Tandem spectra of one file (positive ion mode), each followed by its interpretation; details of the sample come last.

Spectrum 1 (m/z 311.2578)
strong (>30%): 55.0549 [C4H7+] 57.0342 [C3H5O+] 57.0705 [C4H9+] 67.0549 [C5H7+] 69.0705 [C5H9+] 81.0704 [C6H9+] 83.0860 [C6H11+] 95.0860 [C7H11+] 97.1015 [C7H13+] 311.2581 [C19H35O3+ precursor]
Annotation?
Ion C19H35O3+, likely [M+H-H2O]+ of C19H36O4; structure open. Retention 6.4 min.

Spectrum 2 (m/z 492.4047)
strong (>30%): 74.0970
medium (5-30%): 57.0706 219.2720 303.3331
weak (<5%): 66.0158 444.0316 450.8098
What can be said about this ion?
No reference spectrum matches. Tentative formulas, best first: C30H54NO4+ (40% of fragment height). The first would be C30H53NO4 as [M+H]+. Assuming C30H54NO4+: assigned ions: 74.0970 C4H12N+, 57.0706 C4H9+. Retention 6.5 min.

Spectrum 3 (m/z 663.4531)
strong (>30%): 495.2661 [C30H40O4P+] 551.3281 607.3912 [C38H56O4P+ loss of C4H8]
medium (5-30%): 57.0706 [C4H9+] 289.0986 [C16H18O3P+] 345.1603 383.1399 439.2037 [C26H32O4P+] 551.2377 663.4574 [C42H64O4P+ precursor]
Identity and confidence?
C42H63O4P, seen as [M+H]+; assigned to Tris(2,4-di-tert-butylphenyl)phosphate, CC(C)(C)c1ccc(OP(=O)(Oc2ccc(C(C)(C)C)cc2C(C)(C)C)Oc2ccc(C(C)(C)C)cc2C(C)(C)C)c(C(C)(C)C)c1. Retention 6.8 min.
Ranked candidates for C42H63O4P [M+H]+: Tris(2,4-di-tert-butylphenyl)phosphate, CC(C)(C)c1ccc(OP(=O)(Oc2ccc(C(C)(C)C)cc2C(C)(C)C)Oc2ccc(C(C)(C)C)cc2C(C)(C)C)c(C(C)(C)C)c1 0.91; other 0.09

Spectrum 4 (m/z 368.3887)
strong (>30%): 368.3882 [C24H50NO+ precursor]
medium (5-30%): 130.1592 [C8H20N+] 312.3246
weak (<5%): 52.0818 57.0704 [C4H9+] 74.0967 [C4H12N+] 120.9628 256.2637 [C16H34NO+]
Identity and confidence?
Tentatively N,N-dibutylhexadecanamide, CCCCCCCCCCCCCCCC(=O)N(CCCC)CCCC or a related isomer (C24H49NO, [M+H]+). Class: Fatty Acyls. Retention 6.9 min.
Ranked candidates for C24H49NO [M+H]+: N,N-dibutylhexadecanamide, CCCCCCCCCCCCCCCC(=O)N(CCCC)CCCC 0.50; other 0.50

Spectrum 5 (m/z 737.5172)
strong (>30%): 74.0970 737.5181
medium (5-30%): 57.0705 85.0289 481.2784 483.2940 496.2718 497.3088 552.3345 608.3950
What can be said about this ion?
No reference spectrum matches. No formula scored well. Fragments with one fitting formula: 85.0289 C4H5O2+, 74.0970 C4H12N+, 57.0705 C4H9+. Retention 7.0 min.

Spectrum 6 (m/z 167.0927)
strong (>30%): 125.0822 [C5H9N4+ loss of C2H2O]
medium (5-30%): 116.9623 134.9723 167.0929 [C7H11N4O+ precursor]
weak (<5%): 116.9708 124.0868
Which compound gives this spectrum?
Ion C7H11N4O+, likely [M+H]+ of C7H10N4O; structure open. Retention 8.0 min.
Ranked candidates for C7H10N4O [M+H]+: CC(=O)Nc1nnc(C)c(C)n1 (in silico) 0.10; CC(=O)Nc1ncc(C)c(N)n1 (in silico) 0.05; other 0.85

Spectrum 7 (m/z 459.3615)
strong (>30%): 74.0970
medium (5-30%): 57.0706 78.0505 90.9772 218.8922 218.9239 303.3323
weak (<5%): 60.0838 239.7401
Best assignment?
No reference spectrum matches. Tentative formulas, best first: C25H51N2O3S+ (31% of fragment height). Fragments with one fitting formula: 74.0970 C4H12N+. Retention 8.0 min.

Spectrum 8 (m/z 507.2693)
strong (>30%): 176.9921 [C3H7NaO5P+] 195.0028 [C3H9NaO6P+] 313.2727 371.1624 507.2679 [C22H45NaO9P+ precursor]
medium (5-30%): 57.0705 [C4H9+] 71.0861 [C5H11+] 81.0703 [C6H9+] 85.1015 [C6H13+] 415.2195
Which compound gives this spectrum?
Likely the lipid LPG 16:0 (C22H45O9P, [M+Na]+). Retention 8.1 min.

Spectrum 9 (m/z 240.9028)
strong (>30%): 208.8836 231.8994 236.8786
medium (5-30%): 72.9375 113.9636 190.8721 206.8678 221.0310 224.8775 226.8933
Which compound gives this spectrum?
Reads as inorganic or metal-containing ion. Retention 8.2 min.

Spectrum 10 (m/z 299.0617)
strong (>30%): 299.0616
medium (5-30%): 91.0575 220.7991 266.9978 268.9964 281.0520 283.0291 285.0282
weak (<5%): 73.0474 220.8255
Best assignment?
Reads as metal adduct ion. Retention 9.8 min.

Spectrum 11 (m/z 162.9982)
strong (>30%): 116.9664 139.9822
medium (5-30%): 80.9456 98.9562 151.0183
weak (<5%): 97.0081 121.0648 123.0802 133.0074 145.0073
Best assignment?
Reads as inorganic or metal-containing ion. Retention 9.8 min.

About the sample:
Source: Synechococcus elongatus
Mass spectrometer: Q Exactive HF
Sample metadata: genotype: cutA knockout; material: cell extract; treatment: incubated with E. coli CutA; extract: ethyl acetate, resuspended in 50% methanol
Project: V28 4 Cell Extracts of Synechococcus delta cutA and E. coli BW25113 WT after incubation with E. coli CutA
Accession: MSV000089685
